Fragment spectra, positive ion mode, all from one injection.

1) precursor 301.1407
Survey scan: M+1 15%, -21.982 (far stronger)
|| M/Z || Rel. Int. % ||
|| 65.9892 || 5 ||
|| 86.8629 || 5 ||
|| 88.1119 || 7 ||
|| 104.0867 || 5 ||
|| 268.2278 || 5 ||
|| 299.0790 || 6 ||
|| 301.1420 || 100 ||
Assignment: Ion formula C16H22NaO4+; adduct and structure open. This ion alone may not settle the call. Eluted at 900 s. Collision energy 22.5.

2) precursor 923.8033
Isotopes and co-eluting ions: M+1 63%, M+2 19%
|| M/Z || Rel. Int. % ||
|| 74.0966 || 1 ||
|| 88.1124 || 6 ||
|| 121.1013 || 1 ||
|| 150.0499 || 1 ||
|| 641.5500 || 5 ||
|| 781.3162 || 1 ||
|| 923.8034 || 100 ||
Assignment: Ion formula C58H108NaO6+; adduct and structure open. This ion alone may not settle the call. Eluted at 901 s. Collision energy 22.5.

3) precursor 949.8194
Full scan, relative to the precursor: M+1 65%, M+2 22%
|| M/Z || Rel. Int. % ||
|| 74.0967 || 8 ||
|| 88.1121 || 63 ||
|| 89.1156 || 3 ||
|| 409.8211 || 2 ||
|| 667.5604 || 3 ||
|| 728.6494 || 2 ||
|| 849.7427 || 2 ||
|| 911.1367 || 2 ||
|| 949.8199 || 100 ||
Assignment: Ion formula C60H110NaO6+; adduct and structure open. This ion alone may not settle the call. Eluted at 903 s. Collision energy 22.5.

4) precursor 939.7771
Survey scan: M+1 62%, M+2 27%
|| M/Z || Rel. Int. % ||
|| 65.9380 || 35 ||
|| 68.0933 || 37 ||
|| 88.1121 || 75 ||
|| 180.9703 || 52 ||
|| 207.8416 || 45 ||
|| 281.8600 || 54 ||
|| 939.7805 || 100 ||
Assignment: Tentative composition C58H108KO6+. This ion alone may not settle the call. Much of the strong signal is not assigned to this ion. Eluted at 903 s. Collision energy 22.5.

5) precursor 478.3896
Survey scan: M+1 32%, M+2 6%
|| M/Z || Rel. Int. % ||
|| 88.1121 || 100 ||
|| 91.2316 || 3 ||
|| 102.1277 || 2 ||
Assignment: Ion formula C29H52NO4+; adduct and structure open. (p = 0.97). Eluted at 907 s. Collision energy 22.5.
Annotated peaks: 88.1121 = C5H14N+

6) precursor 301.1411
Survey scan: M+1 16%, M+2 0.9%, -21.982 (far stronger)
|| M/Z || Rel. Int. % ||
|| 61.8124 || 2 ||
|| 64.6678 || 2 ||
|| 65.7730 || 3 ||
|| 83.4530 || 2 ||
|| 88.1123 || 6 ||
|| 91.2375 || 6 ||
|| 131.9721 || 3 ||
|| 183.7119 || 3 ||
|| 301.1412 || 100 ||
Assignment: Ion formula C16H22NaO4+; adduct and structure open. This ion alone may not settle the call. Eluted at 908 s. Collision energy 22.5.

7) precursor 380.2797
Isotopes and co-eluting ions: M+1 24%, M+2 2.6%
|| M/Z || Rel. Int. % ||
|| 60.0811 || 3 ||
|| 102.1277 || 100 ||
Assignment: Tentative composition C22H38NO4+. This scan alone may not settle the call. (p = 0.88). Eluted at 908 s. Collision energy 22.5.
Annotated peaks: 102.1277 = C6H16N+

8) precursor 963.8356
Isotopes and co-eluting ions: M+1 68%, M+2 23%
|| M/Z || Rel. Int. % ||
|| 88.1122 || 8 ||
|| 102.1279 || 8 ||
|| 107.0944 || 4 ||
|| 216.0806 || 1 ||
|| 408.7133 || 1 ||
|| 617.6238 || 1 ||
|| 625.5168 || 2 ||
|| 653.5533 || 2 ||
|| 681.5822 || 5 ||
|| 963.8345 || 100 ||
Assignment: Ion formula C61H112NaO6+; adduct and structure open. This ion alone may not settle the call. Eluted at 909 s. Collision energy 22.5.

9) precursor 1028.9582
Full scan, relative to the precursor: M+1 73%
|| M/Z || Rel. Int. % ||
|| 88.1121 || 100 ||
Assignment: Tentative composition C66H126NO6+. (p = 0.68). Eluted at 909 s. Collision energy 22.5.

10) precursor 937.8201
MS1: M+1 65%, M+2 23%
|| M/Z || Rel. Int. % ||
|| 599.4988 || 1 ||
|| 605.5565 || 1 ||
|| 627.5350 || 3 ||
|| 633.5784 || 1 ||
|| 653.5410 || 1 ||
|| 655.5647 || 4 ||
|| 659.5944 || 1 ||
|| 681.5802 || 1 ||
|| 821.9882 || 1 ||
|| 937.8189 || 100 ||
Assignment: Likely formula C59H110O6 ([M+Na]+, ion C59H110NaO6+). Likely class: Glycerolipids. (p = 0.81). Eluted at 909 s. Collision energy 22.5.
Annotated peaks: 599.4988 = C37H68NaO4+; 681.5802 = C43H78NaO4+; 937.8189 = C59H110NaO6+ (precursor)

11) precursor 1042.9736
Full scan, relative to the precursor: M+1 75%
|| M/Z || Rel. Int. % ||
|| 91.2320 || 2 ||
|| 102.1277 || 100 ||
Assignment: Tentative composition C67H128NO6+. (p = 0.74). Eluted at 909 s. Collision energy 22.5.

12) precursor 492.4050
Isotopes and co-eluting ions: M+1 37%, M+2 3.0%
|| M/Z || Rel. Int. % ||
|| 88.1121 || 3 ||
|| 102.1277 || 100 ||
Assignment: Tentative composition C30H54NO4+. (p = 0.80). Eluted at 910 s. Collision energy 22.5.
Annotated peaks: 102.1277 = C6H16N+

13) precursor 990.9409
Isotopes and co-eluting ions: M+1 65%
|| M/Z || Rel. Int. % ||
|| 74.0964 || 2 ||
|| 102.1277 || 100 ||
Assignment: Tentative composition C63H124NO6+. This scan alone may not settle the call. (p = 0.77). Eluted at 913 s. Collision energy 22.5.

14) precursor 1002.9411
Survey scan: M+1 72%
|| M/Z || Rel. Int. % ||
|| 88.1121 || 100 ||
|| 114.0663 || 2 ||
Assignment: Tentative composition C64H124NO6+. This scan alone may not settle the call. (p = 0.74). Eluted at 913 s. Collision energy 22.5.

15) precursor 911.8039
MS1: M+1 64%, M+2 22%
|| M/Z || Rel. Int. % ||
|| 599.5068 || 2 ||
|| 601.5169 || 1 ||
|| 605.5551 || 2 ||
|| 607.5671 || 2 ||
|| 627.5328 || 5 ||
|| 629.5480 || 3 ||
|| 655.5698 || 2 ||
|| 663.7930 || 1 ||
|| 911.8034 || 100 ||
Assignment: Likely formula C57H108O6 ([M+Na]+, ion C57H108NaO6+). Likely class: Glycerolipids. (p = 0.73). Eluted at 914 s. Collision energy 22.5.
Annotated peaks: 627.5328 = C39H72NaO4+; 911.8034 = C57H108NaO6+ (precursor)

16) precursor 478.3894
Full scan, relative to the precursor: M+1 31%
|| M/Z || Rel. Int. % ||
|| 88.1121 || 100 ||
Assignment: Ion formula C29H52NO4+; adduct and structure open. (p = 0.97). Eluted at 916 s. Collision energy 22.5.
Annotated peaks: 88.1121 = C5H14N+

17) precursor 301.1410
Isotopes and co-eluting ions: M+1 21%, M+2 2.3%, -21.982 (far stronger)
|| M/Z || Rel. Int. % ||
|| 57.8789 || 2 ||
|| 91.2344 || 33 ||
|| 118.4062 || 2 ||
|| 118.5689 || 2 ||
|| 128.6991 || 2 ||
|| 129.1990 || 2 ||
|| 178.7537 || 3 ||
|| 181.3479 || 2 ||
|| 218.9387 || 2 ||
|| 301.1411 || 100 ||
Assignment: Ion formula C16H22NaO4+; adduct and structure open. This ion alone may not settle the call. Eluted at 916 s. Collision energy 22.5.

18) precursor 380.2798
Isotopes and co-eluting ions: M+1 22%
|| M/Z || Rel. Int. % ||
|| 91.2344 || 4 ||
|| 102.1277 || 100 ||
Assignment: Tentative composition C22H38NO4+. This scan alone may not settle the call. (p = 0.82). Eluted at 917 s. Collision energy 22.5.
Annotated peaks: 102.1277 = C6H16N+

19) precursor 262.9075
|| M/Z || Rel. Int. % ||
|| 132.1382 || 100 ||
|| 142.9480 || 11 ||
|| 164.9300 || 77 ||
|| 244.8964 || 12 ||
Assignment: Likely inorganic or metal-containing ion. (p = 0.80). Eluted at 923 s. Collision energy 22.5.

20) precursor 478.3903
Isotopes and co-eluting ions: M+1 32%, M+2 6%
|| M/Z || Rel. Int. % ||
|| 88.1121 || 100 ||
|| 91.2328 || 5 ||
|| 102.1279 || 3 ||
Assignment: Ion formula C29H52NO4+; adduct and structure open. (p = 0.97). Eluted at 924 s. Collision energy 22.5.
Annotated peaks: 88.1121 = C5H14N+

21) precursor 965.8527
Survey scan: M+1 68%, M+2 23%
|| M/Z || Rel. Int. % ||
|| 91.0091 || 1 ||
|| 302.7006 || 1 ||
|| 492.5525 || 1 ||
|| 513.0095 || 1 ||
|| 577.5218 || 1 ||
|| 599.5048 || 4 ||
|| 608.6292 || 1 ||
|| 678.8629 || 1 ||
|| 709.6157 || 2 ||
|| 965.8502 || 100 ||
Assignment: Ion formula C61H114NaO6+; adduct and structure open. This ion alone may not settle the call. Eluted at 925 s. Collision energy 22.5.

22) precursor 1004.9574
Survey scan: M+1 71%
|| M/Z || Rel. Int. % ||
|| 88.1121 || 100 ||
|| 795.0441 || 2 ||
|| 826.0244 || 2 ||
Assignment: Tentative composition C64H126NO6+. (p = 0.78). Eluted at 927 s. Collision energy 22.5.

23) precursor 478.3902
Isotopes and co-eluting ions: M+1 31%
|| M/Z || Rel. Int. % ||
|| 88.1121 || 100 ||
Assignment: Ion formula C29H52NO4+; adduct and structure open. (p = 0.97). Eluted at 932 s. Collision energy 22.5.
Annotated peaks: 88.1121 = C5H14N+

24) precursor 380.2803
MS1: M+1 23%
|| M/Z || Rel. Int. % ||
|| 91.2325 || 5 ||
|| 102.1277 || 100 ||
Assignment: Tentative composition C22H38NO4+. This scan alone may not settle the call. (p = 0.70). Eluted at 933 s. Collision energy 22.5.
Annotated peaks: 102.1277 = C6H16N+

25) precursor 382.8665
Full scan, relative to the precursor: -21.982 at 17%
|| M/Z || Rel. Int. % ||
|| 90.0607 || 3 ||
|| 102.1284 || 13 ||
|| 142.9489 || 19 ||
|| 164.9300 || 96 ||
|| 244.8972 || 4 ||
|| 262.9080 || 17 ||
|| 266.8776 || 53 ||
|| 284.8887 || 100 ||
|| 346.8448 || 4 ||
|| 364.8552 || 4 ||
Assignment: Likely inorganic or metal-containing ion. (p = 0.80). Eluted at 938 s. Collision energy 22.5.

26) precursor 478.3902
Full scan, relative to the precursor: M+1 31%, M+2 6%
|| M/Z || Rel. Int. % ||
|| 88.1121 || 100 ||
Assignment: Ion formula C29H52NO4+; adduct and structure open. (p = 0.97). Eluted at 940 s. Collision energy 22.5.
Annotated peaks: 88.1121 = C5H14N+

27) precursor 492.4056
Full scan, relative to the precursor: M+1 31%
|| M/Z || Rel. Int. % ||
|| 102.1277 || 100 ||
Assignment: Tentative composition C30H54NO4+. This scan alone may not settle the call. (p = 0.76). Eluted at 943 s. Collision energy 22.5.
Annotated peaks: 102.1277 = C6H16N+

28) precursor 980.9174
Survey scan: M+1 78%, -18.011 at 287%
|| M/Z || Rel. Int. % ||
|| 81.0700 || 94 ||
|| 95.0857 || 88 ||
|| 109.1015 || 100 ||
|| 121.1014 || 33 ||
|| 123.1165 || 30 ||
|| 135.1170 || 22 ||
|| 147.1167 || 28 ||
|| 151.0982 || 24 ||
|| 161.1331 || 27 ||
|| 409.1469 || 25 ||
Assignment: Small ions: 161.1331 C12H17+, 147.1167 C11H15+, 135.1170 C10H15+, 123.1165 C9H15+, 121.1014 C9H13+, 109.1015 C8H13+, 95.0857 C7H11+, 81.0700 C6H9+. Eluted at 944 s. Collision energy 22.5.

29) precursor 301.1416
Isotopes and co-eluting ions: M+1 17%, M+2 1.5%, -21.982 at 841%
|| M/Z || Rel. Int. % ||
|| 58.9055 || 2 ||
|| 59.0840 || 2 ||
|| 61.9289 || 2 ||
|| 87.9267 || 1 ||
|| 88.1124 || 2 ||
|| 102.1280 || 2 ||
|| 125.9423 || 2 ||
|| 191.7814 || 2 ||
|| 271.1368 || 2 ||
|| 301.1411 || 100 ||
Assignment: Ion formula C16H22NaO4+; adduct and structure open. This ion alone may not settle the call. Eluted at 947 s. Collision energy 22.5.

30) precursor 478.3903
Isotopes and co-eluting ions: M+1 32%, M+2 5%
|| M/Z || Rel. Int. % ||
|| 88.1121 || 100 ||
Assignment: Ion formula C29H52NO4+; adduct and structure open. (p = 0.97). Eluted at 948 s. Collision energy 22.5.
Annotated peaks: 88.1121 = C5H14N+

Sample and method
Organism or sample type: Homo sapiens
MS platform: Thermo Q Exactive Orbitrap
Study design: Monophasic lipid extraction was characterised in HepG2 cancer cells. Cells were treated with a desaturase inhibitor for 24 h and compared with untreated controls to see changes in lipid families.
Time: 24 h
Treatment: untreated control
Material: HepG2 cells
Strain: HepG2
Method: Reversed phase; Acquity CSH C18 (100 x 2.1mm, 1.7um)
Title: Monophasic lipidomics extraction in cancer cell line
